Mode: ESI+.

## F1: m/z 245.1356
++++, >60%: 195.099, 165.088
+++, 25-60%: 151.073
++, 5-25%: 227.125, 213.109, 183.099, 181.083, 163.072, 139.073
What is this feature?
Best ion formula, uncertain: C8H17N6O3+. Confidence 0.70. Retention 42 s.
Structure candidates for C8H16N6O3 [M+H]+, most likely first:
- COCNc1nc(NCO)nc(NCOC)n1, p=0.30
- COCN(COC)c1nc(N)nc(NCO)n1, p=0.18
- not listed, p=0.52
Fragment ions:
- 163.072 C6H7N6+
- 165.088 C6H9N6+
- 181.083 C6H9N6O+
- 183.099 C6H11N6O+
- 195.099 C7H11N6O+
- 213.109 C7H13N6O2+
- 227.125 C8H15N6O2+

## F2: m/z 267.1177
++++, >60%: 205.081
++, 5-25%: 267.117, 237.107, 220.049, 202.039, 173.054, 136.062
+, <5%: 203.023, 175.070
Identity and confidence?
Likely formula C8H16N6O3 ([M+Na]+, ion C8H16N6NaO3+). Confidence 0.77. Retention 43 s.
Structure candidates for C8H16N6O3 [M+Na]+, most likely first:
- COCN(COC)c1nc(N)nc(NCO)n1, p=0.47
- COCNc1nc(NCO)nc(NCOC)n1, p=0.10
- COCNc1nc(N)nc(N(CO)COC)n1, p=0.05
- not listed, p=0.38
Fragment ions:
- 136.062 C5H6N5+
- 205.081 C6H10N6NaO+
- 237.107 C7H14N6NaO2+
- 267.117 C8H16N6NaO3+ (precursor)

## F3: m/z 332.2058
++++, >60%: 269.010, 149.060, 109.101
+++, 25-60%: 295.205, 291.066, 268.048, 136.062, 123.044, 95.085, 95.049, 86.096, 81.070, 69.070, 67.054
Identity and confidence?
Best ion formula, uncertain: C16H30NO6+. This scan alone may not settle the call. Confidence 0.77. Retention 43 s.
Fragment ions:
- 67.054 C5H7+
- 69.070 C5H9+
- 81.070 C6H9+
- 95.049 C6H7O+
- 95.085 C7H11+
- 109.101 C8H13+
- 123.044 C7H7O2+
- 149.060 C9H9O2+

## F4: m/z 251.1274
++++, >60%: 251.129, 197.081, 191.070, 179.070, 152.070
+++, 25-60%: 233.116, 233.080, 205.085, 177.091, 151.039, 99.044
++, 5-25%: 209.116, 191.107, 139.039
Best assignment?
Mass differences fit H2O to 233.116, C2H2O to 209.116, C2H6O to 205.085, C2H4O2 to 191.107. Fragments with one fitting formula: 139.039 C7H7O3+, 99.044 C5H7O2+. Retention 43 s.

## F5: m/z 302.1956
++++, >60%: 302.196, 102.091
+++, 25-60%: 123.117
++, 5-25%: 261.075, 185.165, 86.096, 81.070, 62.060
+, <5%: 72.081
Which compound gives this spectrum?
Tentatively CC1(C)CC(OC(=O)CCC(=O)O)CC(C)(C)N1CCO (C15H27NO5, [M+H]+). Confidence 0.63. Retention 43 s.
Structure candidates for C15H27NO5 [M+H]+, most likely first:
- CC1(C)CC(OC(=O)CCC(=O)O)CC(C)(C)N1CCO, p=0.63
- CC1(C)CC(O)CC(C)(C)N1CCOC(=O)CCC(=O)O, p=0.05
- CCON1C(C)(C)CC(OC(=O)CCC(=O)O)CC1(C)C, p=0.04
- CC(O)N1C(C)(C)CC(OC(=O)CCC(=O)O)CC1(C)C, p=0.03
- not listed, p=0.25
Fragment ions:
- 62.060 C2H8NO+
- 72.081 C4H10N+
- 81.070 C6H9+
- 86.096 C5H12N+
- 102.091 C5H12NO+
- 123.117 C9H15+
- 302.196 C15H28NO5+ (precursor)

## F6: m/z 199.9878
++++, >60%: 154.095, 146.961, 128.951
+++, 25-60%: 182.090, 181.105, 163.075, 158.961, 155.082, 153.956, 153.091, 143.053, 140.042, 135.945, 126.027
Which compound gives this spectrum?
Likely iron adduct ion: FeC5H8N2O3+. This scan alone may not settle the call. Confidence 0.92. Retention 45 s.

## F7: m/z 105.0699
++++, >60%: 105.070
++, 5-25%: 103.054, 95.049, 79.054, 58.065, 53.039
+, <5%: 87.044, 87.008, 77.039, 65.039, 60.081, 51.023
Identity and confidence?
Ion formula C8H9+; adduct and structure open. Possibly formed in the source. Retention 45 s.

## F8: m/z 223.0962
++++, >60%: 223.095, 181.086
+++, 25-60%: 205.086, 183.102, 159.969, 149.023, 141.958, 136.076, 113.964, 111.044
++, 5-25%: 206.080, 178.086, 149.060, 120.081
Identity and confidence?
Mass differences fit H2O to 205.086, C2H2O to 181.086. Fragments with one fitting formula: 120.081 C8H10N+, 111.044 C6H7O2+. Possible markers: 120.081 (phenylalanine immonium). Retention 46 s.

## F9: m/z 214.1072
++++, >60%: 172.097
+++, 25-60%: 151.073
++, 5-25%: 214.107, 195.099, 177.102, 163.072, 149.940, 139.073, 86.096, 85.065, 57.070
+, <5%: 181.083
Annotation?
Likely formula C10H15NO4 ([M+H]+, ion C10H16NO4+). Confidence 0.85. Retention 47 s.
Fragment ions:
- 57.070 C4H9+
- 85.065 C5H9O+
- 86.096 C5H12N+
- 172.097 C8H14NO3+
- 214.107 C10H16NO4+ (precursor)

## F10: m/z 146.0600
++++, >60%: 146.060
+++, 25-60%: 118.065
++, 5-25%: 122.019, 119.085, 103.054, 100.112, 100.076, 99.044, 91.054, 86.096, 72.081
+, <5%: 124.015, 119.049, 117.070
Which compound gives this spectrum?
Best ion formula, uncertain: C9H8NO+. Retention 49 s.

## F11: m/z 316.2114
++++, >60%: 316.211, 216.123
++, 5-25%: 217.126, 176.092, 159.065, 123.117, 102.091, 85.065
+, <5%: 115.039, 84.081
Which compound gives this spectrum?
Tentatively COC(=O)CCC(=O)OCCN1C(C)(C)CC(O)CC1(C)C (C16H29NO5, [M+H]+). Confidence 0.66. Retention 49 s.
Structure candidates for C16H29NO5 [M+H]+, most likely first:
- COC(=O)CCC(=O)OCCN1C(C)(C)CC(O)CC1(C)C, p=0.66
- C=C(CC(=O)OC)OOCCN1C(C)(C)CC(O)CC1(C)C, p=0.06
- COC(=O)CCC(=O)OCCN1C(C)(C)CCC(O)C1(C)C, p=0.03
- not listed, p=0.25
Fragment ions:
- 84.081 C5H10N+
- 85.065 C5H9O+
- 102.091 C5H12NO+
- 115.039 C5H7O3+
- 123.117 C9H15+
- 159.065 C7H11O4+
- 176.092 C7H14NO4+
- 216.123 C10H18NO4+
- 316.211 C16H30NO5+ (precursor)

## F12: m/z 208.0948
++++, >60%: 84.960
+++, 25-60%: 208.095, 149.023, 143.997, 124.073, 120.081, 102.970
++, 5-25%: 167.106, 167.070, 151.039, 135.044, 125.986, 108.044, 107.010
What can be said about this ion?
Best ion formula, uncertain: C9H15NNaO3+. This spectrum alone may not be enough to confirm it. Retention 49 s.

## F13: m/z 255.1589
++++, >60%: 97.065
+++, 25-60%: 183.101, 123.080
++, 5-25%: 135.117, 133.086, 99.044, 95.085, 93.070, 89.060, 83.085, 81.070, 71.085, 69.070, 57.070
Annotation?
Likely formula C14H22O4 ([M+H]+, ion C14H23O4+). Confidence 0.78. Retention 50 s.
Fragment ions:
- 57.070 C4H9+
- 69.070 C5H9+
- 71.085 C5H11+
- 81.070 C6H9+
- 83.085 C6H11+
- 93.070 C7H9+
- 95.085 C7H11+
- 97.065 C6H9O+
- 99.044 C5H7O2+
- 123.080 C8H11O+
- 135.117 C10H15+
- 183.101 C10H15O3+

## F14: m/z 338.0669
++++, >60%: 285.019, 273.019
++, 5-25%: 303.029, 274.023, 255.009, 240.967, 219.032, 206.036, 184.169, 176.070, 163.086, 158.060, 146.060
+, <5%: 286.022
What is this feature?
Likely formula C12H14Cl2N2O4 ([M+NH4]+, ion C12H18Cl2N3O4+). Confidence 0.86. Retention 51 s.
Structure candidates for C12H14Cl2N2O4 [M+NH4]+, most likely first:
- NC(=O)c1ccc(C(O)C(CO)NC(=O)C(Cl)Cl)cc1, p=0.18
- O=CNc1ccc(C(O)C(CO)NC(=O)C(Cl)Cl)cc1 (in silico), p=0.12
- not listed, p=0.70
Fragment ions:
- 146.060 C9H8NO+
- 158.060 C10H8NO+
- 163.086 C9H11N2O+
- 176.070 C10H10NO2+
- 206.036 C11H9ClNO+
- 219.032 C11H8ClN2O+
- 273.019 C11H11Cl2N2O2+
- 285.019 C12H11Cl2N2O2+
- 303.029 C12H13Cl2N2O3+

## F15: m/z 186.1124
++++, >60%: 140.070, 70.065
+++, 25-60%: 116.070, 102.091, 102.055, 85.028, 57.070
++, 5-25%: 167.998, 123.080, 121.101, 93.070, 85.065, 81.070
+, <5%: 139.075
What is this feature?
Likely formula C9H15NO3 ([M+H]+, ion C9H16NO3+). Confidence 0.87. Retention 52 s.
Fragment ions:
- 57.070 C4H9+
- 70.065 C4H8N+
- 81.070 C6H9+
- 85.028 C4H5O2+
- 85.065 C5H9O+
- 93.070 C7H9+
- 102.055 C4H8NO2+
- 102.091 C5H12NO+
- 116.070 C5H10NO2+
- 123.080 C8H11O+
- 139.075 C8H11O2+
- 140.070 C7H10NO2+

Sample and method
Organism: Alternaria
Instrument: Q Exactive
Study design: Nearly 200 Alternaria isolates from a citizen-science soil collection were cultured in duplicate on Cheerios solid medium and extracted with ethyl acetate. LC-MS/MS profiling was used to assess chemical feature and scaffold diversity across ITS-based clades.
Extract: ethyl acetate
Method: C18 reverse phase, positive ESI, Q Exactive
Time: 3 weeks
Material: fungal culture extract
Dataset: Chemical and Genetic Fungal Diversity
